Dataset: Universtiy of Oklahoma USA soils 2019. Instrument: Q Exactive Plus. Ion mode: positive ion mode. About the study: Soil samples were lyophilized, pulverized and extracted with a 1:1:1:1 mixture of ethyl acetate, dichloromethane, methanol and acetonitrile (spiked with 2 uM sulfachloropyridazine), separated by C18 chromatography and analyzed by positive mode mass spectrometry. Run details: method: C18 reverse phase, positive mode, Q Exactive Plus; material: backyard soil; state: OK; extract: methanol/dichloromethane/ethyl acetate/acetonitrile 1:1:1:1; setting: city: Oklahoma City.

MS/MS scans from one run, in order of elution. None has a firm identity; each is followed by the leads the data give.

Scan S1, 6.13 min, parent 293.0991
293.0986 33 C19H17OS+ precursor
276.0962 100 C19H16S+•
275.0881 7 C19H15S+ (loss of H2O)
261.0724 22 C18H13S+ (loss of CH4O)
Assignment: Tentative composition C19H17OS+.
Chance of each structure for C19H17OS [M]+: [4-(hydroxymethyl)phenyl]-diphenylsulfanium, OCc1ccc([S+](c2ccccc2)c2ccccc2)cc1 40%; something else 60%

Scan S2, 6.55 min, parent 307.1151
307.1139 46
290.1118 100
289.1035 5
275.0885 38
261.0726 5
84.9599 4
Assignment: Mass differences fit CH4O to 275.0885. Formula candidates: C20H19OS+ 0.41; C14H20NaO6+ 0.27.

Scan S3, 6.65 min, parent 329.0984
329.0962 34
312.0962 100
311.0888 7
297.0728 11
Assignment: Mass differences fit CH4O to 297.0728. Formula candidates: C13H17N2O8+ 0.84. Top candidate: [M+H]+ of C13H16N2O8. Under C13H17N2O8+: main product ions: 311.0888 C13H15N2O7+, 297.0728 C12H13N2O7+.

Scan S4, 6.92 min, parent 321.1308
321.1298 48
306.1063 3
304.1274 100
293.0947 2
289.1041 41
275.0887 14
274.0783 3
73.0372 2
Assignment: Mass differences fit CH4O to 289.1041, C2H6O to 275.0887. Formula candidates: C21H21OS+ 0.75; C15H22NaO6+ 0.11. Under C21H21OS+: fragments: 289.1041 C20H17S+, 275.0887 C19H15S+.

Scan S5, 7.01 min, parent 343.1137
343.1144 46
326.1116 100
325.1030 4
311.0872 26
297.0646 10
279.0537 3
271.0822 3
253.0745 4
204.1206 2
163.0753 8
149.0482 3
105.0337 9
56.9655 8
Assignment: Mass differences fit CH4O to 311.0872. Formula candidates: C14H19N2O8+ 0.68. Top candidate: [M+H]+ of C14H18N2O8. Under C14H19N2O8+: peaks explained: 311.0872 C13H15N2O7+, 163.0753 C10H11O2+, 105.0337 C7H5O+.

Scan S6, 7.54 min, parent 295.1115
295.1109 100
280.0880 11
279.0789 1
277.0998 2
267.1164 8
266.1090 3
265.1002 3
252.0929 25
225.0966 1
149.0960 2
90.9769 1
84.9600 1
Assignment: Mass differences fit CO to 267.1164. Formula candidates: C14H19N2O3S+ 0.84. Top candidate: [M+H]+ of C14H18N2O3S. Under C14H19N2O3S+: fragments: 279.0789 C13H15N2O3S+, 277.0998 C14H17N2O2S+, 267.1164 C13H19N2O2S+, 265.1002 C13H17N2O2S+, 149.0960 C10H13O+.

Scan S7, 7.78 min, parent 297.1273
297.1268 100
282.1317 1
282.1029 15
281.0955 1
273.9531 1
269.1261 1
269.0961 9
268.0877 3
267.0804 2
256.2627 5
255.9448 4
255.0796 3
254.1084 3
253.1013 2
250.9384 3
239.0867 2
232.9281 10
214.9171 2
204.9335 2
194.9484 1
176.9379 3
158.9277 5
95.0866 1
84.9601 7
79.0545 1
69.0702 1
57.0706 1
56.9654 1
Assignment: Mass differences fit C2H4 to 269.0961. By mass alone: 95.0866 C7H11+, 57.0706 C4H9+.

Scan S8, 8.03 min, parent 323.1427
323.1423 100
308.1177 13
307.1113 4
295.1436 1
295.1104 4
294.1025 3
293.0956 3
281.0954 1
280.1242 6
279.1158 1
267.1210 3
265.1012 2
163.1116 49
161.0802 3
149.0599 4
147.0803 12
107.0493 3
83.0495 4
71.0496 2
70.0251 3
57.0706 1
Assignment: By mass alone: 83.0495 C5H7O+. Formula candidates: C16H23N2O3S+ 0.41.

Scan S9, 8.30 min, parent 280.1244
280.1243 100 C17H15FN3+ precursor
265.1008 14 C16H12FN3+•
264.0931 3 C16H11FN3+ (loss of CH4)
216.1560 1
150.0266 1
149.0227 1
71.0861 1
56.9655 1
Assignment: Tentative composition C17H15FN3+.

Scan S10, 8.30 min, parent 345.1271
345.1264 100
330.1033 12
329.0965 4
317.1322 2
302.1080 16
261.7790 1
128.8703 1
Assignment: Mass differences fit CO to 317.1322. Formula candidates: C18H21N2O3S+ 0.51; C26H17O+ 0.47. Top candidate: [M+H]+ of C18H20N2O3S. Under C18H21N2O3S+: assigned ions: 329.0965 C17H17N2O3S+, 317.1322 C17H21N2O2S+.

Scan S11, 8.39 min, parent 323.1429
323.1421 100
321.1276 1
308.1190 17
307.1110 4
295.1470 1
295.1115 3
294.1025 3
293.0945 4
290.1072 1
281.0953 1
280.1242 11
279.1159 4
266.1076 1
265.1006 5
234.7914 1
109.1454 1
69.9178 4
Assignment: Mass differences fit C2H4 to 295.1115. Formula candidates: C16H23N2O3S+ 0.54. Top candidate: [M+H]+ of C16H22N2O3S. Under C16H23N2O3S+: peaks explained: 307.1110 C15H19N2O3S+, 295.1470 C15H23N2O2S+, 295.1115 C14H19N2O3S+, 293.0945 C14H17N2O3S+, 281.0953 C13H17N2O3S+, 279.1159 C14H19N2O2S+, 265.1006 C13H17N2O2S+.

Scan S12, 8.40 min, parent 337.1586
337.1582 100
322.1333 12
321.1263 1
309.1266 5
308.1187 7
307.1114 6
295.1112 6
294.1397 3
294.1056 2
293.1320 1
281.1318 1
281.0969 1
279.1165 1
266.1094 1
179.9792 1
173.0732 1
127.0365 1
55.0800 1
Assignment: Mass differences fit C2H4 to 309.1266, C3H6 to 295.1112.

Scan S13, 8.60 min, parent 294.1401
294.1397 100 C18H17FN3+ precursor
279.1165 33 C17H14FN3+•
278.1083 1 C17H13FN3+ (loss of CH4)
265.1007 2
264.0935 2 C16H11FN3+ (loss of C2H6)
234.8019 1
221.9748 1
72.0854 2
59.0497 1
Assignment: Tentative composition C18H17FN3+.
Chance of each structure for C18H16FN3 [M+H]+: CC(=C(C#N)C#N)c1ccc2cc(N(C)CCF)ccc2c1 29%; CC(C)(C)c1cc2nc3c4ccccc4c(F)cn3c2cn1 10%; CC(C)(C)c1nccc2nc3c4ccccc4c(F)cn3c12 8%; CC(C)(C)c1nc2c3ccc(F)cc3c3cnccc3c2[nH]1 5%; CC(C)(C)c1nccc2nc3c4ccc(F)cc4ccn3c12 4%; something else 44%

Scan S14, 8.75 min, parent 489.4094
489.4075 65 C35H53O+ precursor
285.2207 100 C20H29O+
243.1740 12 C17H23O+
229.1582 24 C16H21O+
215.1429 18 C15H19O+
213.1283 4
203.1429 11 C14H19O+
201.1273 57 C14H17O+
199.1112 4 C14H15O+
189.1272 89 C13H17O+
187.1120 23 C13H15O+
175.1116 21 C12H15O+
173.0964 15 C12H13O+
171.0809 5 C12H11O+
161.0961 5 C11H13O+
159.0801 22 C11H11O+
147.0805 26 C10H11O+
145.0650 6 C10H9O+
123.1174 4 C9H15+
121.1015 5 C9H13+
109.1016 12 C8H13+
95.0858 14 C7H11+
93.0705 5 C7H9+
83.0861 6 C6H11+
81.0706 5 C6H9+
69.0705 13 C5H9+
57.0704 4 C4H9+
55.0550 5 C4H7+
Assignment: Tentative composition C35H53O+.

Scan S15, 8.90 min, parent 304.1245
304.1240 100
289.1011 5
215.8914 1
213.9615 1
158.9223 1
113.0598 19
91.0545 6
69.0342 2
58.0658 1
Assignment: By mass alone: 91.0545 C7H7+, 69.0342 C4H5O+, 58.0658 C3H8N+. Often a marker: 91.0545 (benzyl or tropylium); isomers are possible. Formula candidates: C9H22NO10+ 0.41.

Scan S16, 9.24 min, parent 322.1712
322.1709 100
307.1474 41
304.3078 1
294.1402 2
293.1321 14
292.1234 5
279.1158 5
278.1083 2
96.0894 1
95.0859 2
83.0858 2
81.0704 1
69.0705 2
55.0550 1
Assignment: By mass alone: 83.0858 C6H11+, 69.0705 C5H9+.

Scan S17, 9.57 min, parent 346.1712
346.1707 100 C22H21FN3+ precursor
331.1471 33 C21H18FN3+•
317.1320 14 C20H16FN3+•
316.1243 5 C20H15FN3+ (loss of C2H6)
303.1162 4 C19H14FN3+•
208.9037 1
69.9815 1
69.0562 1
68.8838 1
62.9030 1
Assignment: Tentative composition C22H21FN3+.
Chance of each structure for C22H20FN3 [M+H]+: CCc1ccc(-c2ccc(-c3ccc(F)cc3C)c3nn(C)nc23)cc1 19%; 9-(3-fluorophenyl)-6-imino-N,N,10-trimethylacridin-3-amine, CN(C)c1ccc2c(-c3cccc(F)c3)c3ccc(=N)cc-3n(C)c2c1 3%; something else 78%

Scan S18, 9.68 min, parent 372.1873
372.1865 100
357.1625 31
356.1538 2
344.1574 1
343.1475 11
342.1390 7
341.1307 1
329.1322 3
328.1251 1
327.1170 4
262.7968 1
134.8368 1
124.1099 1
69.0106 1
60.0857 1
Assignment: Formula candidates: C14H30NO10+ 0.31.
